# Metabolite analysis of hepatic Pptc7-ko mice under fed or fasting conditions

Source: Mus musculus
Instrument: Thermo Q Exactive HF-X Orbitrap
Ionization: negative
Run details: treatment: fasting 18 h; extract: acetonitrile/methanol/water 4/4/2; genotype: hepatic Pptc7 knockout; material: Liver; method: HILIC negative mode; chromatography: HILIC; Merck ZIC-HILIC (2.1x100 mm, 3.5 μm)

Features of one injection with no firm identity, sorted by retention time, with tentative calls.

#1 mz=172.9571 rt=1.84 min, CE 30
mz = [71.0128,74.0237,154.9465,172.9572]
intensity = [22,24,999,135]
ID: Likely inorganic or metal-containing ion. Confidence 0.80.

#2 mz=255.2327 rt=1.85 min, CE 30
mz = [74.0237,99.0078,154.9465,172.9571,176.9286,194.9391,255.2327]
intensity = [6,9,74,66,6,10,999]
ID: C16H31O2-; most likely C16H32O2 as [M-H]-. No structure assigned.

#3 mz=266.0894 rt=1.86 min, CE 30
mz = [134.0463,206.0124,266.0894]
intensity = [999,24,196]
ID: [M-H]- of C10H13N5O4; best candidate, uncertain: Adenosine, Nc1ncnc2c1ncn2C1OC(CO)C(O)C1O. Confidence 0.52.
Fragment ions: m/z 134.0463 C5H4N5-; m/z 266.0894 precursor
Ranked candidates for C10H13N5O4 [M-H]-: 52% Adenosine, Nc1ncnc2c1ncn2C1OC(CO)C(O)C1O; 5% Nc1nncc2c1ncn2C1OC(CO)C(O)C1O; 43% something else

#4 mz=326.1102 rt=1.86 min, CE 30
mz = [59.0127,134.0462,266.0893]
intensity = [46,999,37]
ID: Likely Adenosine, Nc1ncnc2c1ncn2C1OC(CO)C(O)C1O (C10H13N5O4, [M+CH3COO]-). Confidence 0.72.
Fragment ions: m/z 59.0127 C2H3O2-; m/z 134.0462 C5H4N5- deprotonated adenine
Ranked candidates for C10H13N5O4 [M+CH3COO]-: 72% Adenosine, Nc1ncnc2c1ncn2C1OC(CO)C(O)C1O; 28% something else

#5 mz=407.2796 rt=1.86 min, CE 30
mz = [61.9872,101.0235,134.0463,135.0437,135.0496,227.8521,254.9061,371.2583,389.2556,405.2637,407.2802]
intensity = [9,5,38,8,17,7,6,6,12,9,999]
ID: Ion formula probably C24H39O5-.

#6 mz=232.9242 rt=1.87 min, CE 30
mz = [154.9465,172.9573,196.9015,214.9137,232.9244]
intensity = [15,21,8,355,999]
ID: Likely inorganic or metal-containing ion. Confidence 0.80.

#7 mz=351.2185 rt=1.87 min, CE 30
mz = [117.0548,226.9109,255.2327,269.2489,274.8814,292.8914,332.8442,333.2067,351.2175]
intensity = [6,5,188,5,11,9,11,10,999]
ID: Ion formula probably C20H31O5-. A better scan would help confirm this.

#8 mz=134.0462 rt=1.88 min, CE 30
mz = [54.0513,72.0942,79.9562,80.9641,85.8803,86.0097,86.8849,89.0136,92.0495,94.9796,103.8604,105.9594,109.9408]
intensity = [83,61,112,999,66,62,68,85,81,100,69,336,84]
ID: Composition C4H8NO4-; not identified further. May be an in-source fragment. Much of the strong signal is not assigned to this ion.

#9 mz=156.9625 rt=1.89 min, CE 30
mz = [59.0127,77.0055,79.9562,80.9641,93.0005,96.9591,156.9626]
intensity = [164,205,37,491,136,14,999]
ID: [M-H]- of C2H6O4S2; best candidate, uncertain: 1-hydroxy-2-sulfosulfanylethane, O=S(=O)(O)SCCO. Class: Organic sulfuric acids and derivatives. Confidence 0.68.
Fragment ions: m/z 59.0127 C2H3O2- (H2O2S2 lost); m/z 77.0055 C2H5OS- (SO3 lost); m/z 80.9641 HO3S- (C2H4OS lost); m/z 93.0005 C2H5O2S- (O2S lost); m/z 156.9626 precursor
Ranked candidates for C2H6O4S2 [M-H]-: 68% 1-hydroxy-2-sulfosulfanylethane, O=S(=O)(O)SCCO; 6% sulfosulfanyloxyethane, CCOSS(=O)(=O)O; 26% something else

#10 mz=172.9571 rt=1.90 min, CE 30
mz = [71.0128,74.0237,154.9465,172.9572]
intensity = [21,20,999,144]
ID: Likely inorganic or metal-containing ion. Confidence 0.80.

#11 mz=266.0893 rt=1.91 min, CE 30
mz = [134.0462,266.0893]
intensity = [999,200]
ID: [M-H]- of C10H13N5O4; probably Adenosine, Nc1ncnc2c1ncn2C1OC(CO)C(O)C1O or a near isomer. Confidence 0.70.
Fragment ions: m/z 134.0462 C5H4N5-; m/z 266.0893 precursor
Ranked candidates for C10H13N5O4 [M-H]-: 48% Adenosine, Nc1ncnc2c1ncn2C1OC(CO)C(O)C1O; 4% Nc1nncc2c1ncn2C1OC(CO)C(O)C1O; 48% something else

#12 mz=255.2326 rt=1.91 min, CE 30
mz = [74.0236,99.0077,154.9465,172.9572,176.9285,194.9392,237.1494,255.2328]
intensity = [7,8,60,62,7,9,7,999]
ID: C16H31O2-; most likely C16H32O2 as [M-H]-. No structure assigned.

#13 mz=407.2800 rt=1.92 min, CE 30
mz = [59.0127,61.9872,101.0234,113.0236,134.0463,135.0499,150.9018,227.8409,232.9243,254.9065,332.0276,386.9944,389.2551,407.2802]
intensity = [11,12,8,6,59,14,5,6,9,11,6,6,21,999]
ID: Ion formula probably C24H39O5-. A better scan would help confirm this.

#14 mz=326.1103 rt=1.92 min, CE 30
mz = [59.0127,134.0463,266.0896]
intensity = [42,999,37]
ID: Likely Adenosine, Nc1ncnc2c1ncn2C1OC(CO)C(O)C1O (C10H13N5O4, [M+CH3COO]-). Class: Purine nucleosides. Confidence 0.72.
Fragment ions: m/z 59.0127 C2H3O2-; m/z 134.0463 C5H4N5- deprotonated adenine
Ranked candidates for C10H13N5O4 [M+CH3COO]-: 72% Adenosine, Nc1ncnc2c1ncn2C1OC(CO)C(O)C1O; 28% something else

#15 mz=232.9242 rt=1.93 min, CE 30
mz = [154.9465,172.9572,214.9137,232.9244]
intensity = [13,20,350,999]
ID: Likely inorganic or metal-containing ion. Confidence 0.80.
